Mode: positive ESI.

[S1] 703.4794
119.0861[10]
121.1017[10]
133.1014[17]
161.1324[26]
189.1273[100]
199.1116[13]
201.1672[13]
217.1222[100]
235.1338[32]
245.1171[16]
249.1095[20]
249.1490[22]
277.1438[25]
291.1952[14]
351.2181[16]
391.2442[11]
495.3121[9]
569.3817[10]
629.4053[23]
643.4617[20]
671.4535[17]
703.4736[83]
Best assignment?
Neutral losses: CH4O to 671.4535. Small ions: 161.1324 C12H17+, 133.1014 C10H13+, 121.1017 C9H13+, 119.0861 C9H11+. Retention time: 8.4 min.

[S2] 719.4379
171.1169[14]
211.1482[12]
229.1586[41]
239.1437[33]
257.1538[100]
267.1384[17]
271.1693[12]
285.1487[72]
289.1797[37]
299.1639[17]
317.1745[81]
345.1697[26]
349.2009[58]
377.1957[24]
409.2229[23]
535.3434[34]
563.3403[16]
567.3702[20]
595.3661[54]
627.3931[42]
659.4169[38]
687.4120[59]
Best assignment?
Neutral losses: CH4O to 687.4120, C2H4O2 to 659.4169. Small ions: 171.1169 C13H15+. Retention time: 7.5 min.

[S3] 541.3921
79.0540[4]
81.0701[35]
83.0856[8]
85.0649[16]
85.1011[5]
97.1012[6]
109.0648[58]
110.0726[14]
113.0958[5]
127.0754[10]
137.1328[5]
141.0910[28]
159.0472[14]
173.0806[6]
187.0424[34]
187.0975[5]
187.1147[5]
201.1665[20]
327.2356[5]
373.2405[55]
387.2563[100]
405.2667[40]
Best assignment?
Tentative formulas, best first: C31H57O5S+, score 0.51. Assuming C31H57O5S+: main product ions: 405.2667 C21H41O5S+, 387.2563 C21H39O4S+, 373.2405 C20H37O4S+, 327.2356 C19H35O2S+, 201.1665 C12H25S+, 187.1147 C10H19OS+, 187.0424 C8H11O3S+, 173.0806 C8H13O4+, 159.0472 C7H11O2S+, 141.0910 C8H13O2+, 137.1328 C10H17+, 127.0754 C7H11O2+, 113.0958 C7H13O+, 109.0648 C7H9O+, 97.1012 C7H13+, 85.1011 C6H13+, 85.0649 C5H9O+, 83.0856 C6H11+, 81.0701 C6H9+, 79.0540 C6H7+. Retention time: 8.4 min.

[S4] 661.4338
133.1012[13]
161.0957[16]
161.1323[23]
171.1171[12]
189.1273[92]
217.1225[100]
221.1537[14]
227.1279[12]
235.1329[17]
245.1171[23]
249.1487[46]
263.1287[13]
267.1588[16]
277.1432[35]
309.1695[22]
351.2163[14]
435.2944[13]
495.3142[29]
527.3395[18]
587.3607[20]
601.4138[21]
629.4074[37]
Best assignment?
Neutral losses: CH4O to 629.4074, C2H4O2 to 601.4138. Small ions: 171.1171 C13H15+, 161.1323 C12H17+, 133.1012 C10H13+. Retention time: 7.9 min.

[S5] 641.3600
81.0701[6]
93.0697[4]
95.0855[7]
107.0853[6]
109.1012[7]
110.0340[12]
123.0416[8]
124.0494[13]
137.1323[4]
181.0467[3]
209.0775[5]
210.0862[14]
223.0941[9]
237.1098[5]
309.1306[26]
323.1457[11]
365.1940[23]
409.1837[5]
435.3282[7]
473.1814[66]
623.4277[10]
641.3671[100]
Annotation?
Small ions: 137.1323 C10H17+, 109.1012 C8H13+, 107.0853 C8H11+, 95.0855 C7H11+, 93.0697 C7H9+, 81.0701 C6H9+. Retention time: 7.4 min.

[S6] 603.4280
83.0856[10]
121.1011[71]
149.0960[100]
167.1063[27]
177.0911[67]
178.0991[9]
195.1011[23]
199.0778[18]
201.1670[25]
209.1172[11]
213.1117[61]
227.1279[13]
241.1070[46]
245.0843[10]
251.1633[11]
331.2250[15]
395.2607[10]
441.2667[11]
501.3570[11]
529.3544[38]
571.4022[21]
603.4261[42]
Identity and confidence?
Neutral losses: CH4O to 571.4022. Small ions: 149.0960 C10H13O+, 121.1011 C9H13+, 83.0856 C6H11+. Retention time: 8.3 min.

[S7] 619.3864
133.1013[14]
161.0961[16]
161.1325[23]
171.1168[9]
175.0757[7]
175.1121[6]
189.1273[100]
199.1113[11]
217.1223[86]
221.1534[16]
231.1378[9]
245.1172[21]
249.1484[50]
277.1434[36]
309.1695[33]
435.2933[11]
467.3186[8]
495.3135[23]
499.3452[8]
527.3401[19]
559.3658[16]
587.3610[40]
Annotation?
Neutral losses: CH4O to 587.3610, C2H4O2 to 559.3658. Small ions: 171.1168 C13H15+, 161.1325 C12H17+, 133.1013 C10H13+. Retention time: 7.3 min.

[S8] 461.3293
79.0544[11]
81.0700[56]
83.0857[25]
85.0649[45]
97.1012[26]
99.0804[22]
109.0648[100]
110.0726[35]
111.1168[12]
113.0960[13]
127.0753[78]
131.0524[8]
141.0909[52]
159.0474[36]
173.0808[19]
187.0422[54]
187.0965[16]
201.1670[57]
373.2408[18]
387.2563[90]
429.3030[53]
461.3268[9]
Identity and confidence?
Ion formula probably C25H49O5S+. Retention time: 7.6 min.
Fragment ions: 461.3268 precursor; 429.3030 C24H45O4S+ loss of CH4O; 387.2563 C21H39O4S+ loss of C4H10O; 373.2408 C20H37O4S+ loss of C5H12O; 201.1670 C12H25S+; 187.0965 C9H15O4+; 187.0422 C8H11O3S+; 173.0808 C8H13O4+; 159.0474 C7H11O2S+; 141.0909 C8H13O2+; 131.0524 C6H11OS+; 127.0753 C7H11O2+; 113.0960 C7H13O+; 111.1168 C8H15+; 109.0648 C7H9O+; 99.0804 C6H11O+; 97.1012 C7H13+; 85.0649 C5H9O+; 83.0857 C6H11+; 81.0700 C6H9+; 79.0544 C6H7+

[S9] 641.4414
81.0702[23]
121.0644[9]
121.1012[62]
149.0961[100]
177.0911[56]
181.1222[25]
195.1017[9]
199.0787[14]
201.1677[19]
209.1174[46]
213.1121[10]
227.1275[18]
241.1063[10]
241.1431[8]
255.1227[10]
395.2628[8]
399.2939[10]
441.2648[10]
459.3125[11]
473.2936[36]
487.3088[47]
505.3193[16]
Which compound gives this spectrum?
Small ions: 149.0961 C10H13O+, 121.1012 C9H13+, 121.0644 C8H9O+, 81.0702 C6H9+. Retention time: 8.5 min.

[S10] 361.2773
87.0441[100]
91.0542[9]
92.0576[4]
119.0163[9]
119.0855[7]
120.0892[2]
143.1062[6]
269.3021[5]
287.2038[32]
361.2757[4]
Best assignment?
Tentative formulas, best first: C20H41O3S+, score 0.51. The first would be C20H40O3S as [M+H]+. Assuming C20H41O3S+: assigned ions: 287.2038 C16H31O2S+, 143.1062 C8H15O2+, 119.0855 C9H11+, 119.0163 C4H7O2S+, 91.0542 C7H7+, 87.0441 C4H7O2+. Retention time: 7.3 min.

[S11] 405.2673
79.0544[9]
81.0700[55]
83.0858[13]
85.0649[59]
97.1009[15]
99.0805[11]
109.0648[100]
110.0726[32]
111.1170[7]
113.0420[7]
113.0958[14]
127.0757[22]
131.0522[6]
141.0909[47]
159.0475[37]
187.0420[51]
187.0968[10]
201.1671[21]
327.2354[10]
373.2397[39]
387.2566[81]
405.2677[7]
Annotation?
Neutral losses: H2O to 387.2566. Small ions: 141.0909 C8H13O2+, 127.0757 C7H11O2+, 113.0958 C7H13O+, 111.1170 C8H15+, 109.0648 C7H9O+, 99.0805 C6H11O+, 97.1009 C7H13+, 85.0649 C5H9O+, 83.0858 C6H11+, 81.0700 C6H9+, 79.0544 C6H7+. Tentative formulas, best first: C21H41O5S+, score 0.33. Retention time: 8.4 min.

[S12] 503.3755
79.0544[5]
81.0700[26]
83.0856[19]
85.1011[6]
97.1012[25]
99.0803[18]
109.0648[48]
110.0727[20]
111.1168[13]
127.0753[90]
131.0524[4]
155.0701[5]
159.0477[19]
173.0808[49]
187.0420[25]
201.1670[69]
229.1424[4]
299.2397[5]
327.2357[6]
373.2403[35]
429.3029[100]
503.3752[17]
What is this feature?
Small ions: 173.0808 C8H13O4+, 127.0753 C7H11O2+, 111.1168 C8H15+, 109.0648 C7H9O+, 99.0803 C6H11O+, 97.1012 C7H13+, 85.1011 C6H13+, 83.0856 C6H11+, 81.0700 C6H9+, 79.0544 C6H7+. Tentative formulas, best first: C28H55O5S+, score 0.28. Retention time: 8.2 min.

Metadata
Study organism: Homo sapiens
Mass spectrometer: Q Exactive
Material: surface swab
Setting: house
Extract: ethanol
Title: Homechem LCMS data
Repository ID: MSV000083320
